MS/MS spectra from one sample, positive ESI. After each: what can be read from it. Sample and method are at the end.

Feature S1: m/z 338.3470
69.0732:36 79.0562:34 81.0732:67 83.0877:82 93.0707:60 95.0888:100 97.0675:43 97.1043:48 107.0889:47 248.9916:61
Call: Low-mass fragments fit 93.0707 C7H9+. Elutes at 11.0 min.

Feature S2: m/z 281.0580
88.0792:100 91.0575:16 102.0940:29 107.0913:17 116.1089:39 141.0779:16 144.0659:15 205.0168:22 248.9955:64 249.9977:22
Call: Not annotated. Elutes at 11.1 min.

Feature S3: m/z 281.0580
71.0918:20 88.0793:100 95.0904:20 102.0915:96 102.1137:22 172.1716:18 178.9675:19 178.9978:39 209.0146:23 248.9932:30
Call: Unassigned. Elutes at 11.1 min.

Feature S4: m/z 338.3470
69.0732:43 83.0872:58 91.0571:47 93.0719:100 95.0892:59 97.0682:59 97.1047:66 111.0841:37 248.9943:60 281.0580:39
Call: Unknown. Elutes at 11.1 min.

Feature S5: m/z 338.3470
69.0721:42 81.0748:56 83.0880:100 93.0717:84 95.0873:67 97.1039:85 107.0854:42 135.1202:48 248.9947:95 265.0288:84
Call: Not annotated. Elutes at 11.2 min.

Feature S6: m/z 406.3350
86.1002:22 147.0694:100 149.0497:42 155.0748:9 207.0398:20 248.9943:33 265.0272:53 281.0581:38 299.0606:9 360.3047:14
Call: Composition C25H44NO3+; not identified further. Some main peaks are unassigned, so the spectrum may be mixed. Elutes at 11.3 min.

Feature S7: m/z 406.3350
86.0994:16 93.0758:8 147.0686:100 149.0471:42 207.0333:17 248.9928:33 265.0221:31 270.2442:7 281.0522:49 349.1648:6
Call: Tentative composition C25H44NO3+. This scan alone may not settle the call. Elutes at 11.3 min.

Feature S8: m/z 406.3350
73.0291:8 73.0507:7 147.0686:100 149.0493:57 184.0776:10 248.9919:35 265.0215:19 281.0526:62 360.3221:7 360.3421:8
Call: Tentative composition C25H44NO3+. Some main peaks are unassigned, so the spectrum may be mixed. Elutes at 11.3 min.

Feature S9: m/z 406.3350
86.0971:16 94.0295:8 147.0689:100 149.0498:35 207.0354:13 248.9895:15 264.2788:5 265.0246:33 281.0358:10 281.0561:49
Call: Tentative composition C25H44NO3+. This scan alone may not settle the call. Some main peaks are unassigned, so the spectrum may be mixed. Elutes at 11.3 min.

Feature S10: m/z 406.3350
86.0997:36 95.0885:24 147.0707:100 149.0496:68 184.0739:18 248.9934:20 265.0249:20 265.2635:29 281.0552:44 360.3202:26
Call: Tentative composition C25H44NO3+. Some main peaks are unassigned, so the spectrum may be mixed. Elutes at 11.3 min.

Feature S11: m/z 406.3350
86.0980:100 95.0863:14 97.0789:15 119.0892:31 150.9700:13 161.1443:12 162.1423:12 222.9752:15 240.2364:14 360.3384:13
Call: Composition C25H44NO3+; not identified further. Elutes at 11.4 min.

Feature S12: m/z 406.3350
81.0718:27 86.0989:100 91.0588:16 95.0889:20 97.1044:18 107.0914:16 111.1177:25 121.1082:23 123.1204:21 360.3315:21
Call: Tentative composition C25H44NO3+. Some main peaks are unassigned, so the spectrum may be mixed. Elutes at 11.5 min.

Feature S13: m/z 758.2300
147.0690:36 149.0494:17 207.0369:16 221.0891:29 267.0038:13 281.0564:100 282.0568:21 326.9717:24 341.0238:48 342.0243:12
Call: Likely siloxane background ion. This scan alone may not settle the call. Elutes at 11.5 min.

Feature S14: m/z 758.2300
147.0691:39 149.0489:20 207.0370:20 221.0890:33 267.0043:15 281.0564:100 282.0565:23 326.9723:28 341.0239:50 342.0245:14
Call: Likely siloxane background ion. This scan alone may not settle the call. Elutes at 11.7 min.

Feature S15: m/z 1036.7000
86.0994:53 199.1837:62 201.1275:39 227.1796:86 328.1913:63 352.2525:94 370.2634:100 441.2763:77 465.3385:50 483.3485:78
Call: Likely formula C53H93N7O13 ([M+H]+, ion C53H94N7O13+). Elutes at 11.8 min.
Candidates for C53H93N7O13 [M+H]+, with the chance of each: 0.11 Surfactin C, CC(C)CCCCCCCCCC1CC(O)=NC(CCC(=O)O)C(O)=NC(CC(C)C)C(O)=NC(CC(C)C)C(O)=NC(C(C)C)C(O)=NC(CC(=O)O)C(O)=NC(CC(C)C)C(O)=NC(CC(C)C)C(=O)O1 | 0.11 CCCCCCCCCCCCC1CC(=O)NC(CCC(=O)O)C(=O)NC(CC(C)C)C(=O)NC(CC(C)C)C(=O)NC(C(C)C)C(=O)NC(CC(=O)O)C(=O)NC(CC(C)C)C(=O)NC(CC(C)C)C(=O)O1 | 0.06 CCC(C)CCCCCCCCC1CC(O)=NC(CCC(=O)O)C(O)=NC(CC(C)C)C(O)=NC(CC(C)C)C(O)=NC(C(C)C)C(O)=NC(CC(=O)O)C(O)=NC(CC(C)C)C(O)=NC(CC(C)C)C(=O)O1 | 0.04 CC(C)CCCCCCCCCCC1OC(=O)C(CC(C)C)NC(=O)C(CC(C)C)NC(=O)C(CC(=O)O)NC(=O)C(C(C)C)NC(=O)C(CC(C)C)NC(=O)C(CC(C)C)NC(=O)C(CCC(=O)O)NC1=O | 0.68 none of these
Assigned peaks: 201.1275 C12H15N3+• | 328.1913 C16H22N7O+ | 352.2525 C21H30N5+ | 370.2634 C21H32N5O+

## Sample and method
Species: Bacillus velezensis
MS platform: Xevo G2 Q-Tof
Preparation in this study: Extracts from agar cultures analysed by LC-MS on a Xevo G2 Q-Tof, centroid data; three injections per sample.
Treatment: monoculture (no co-culture partner)
Medium: LB
Project: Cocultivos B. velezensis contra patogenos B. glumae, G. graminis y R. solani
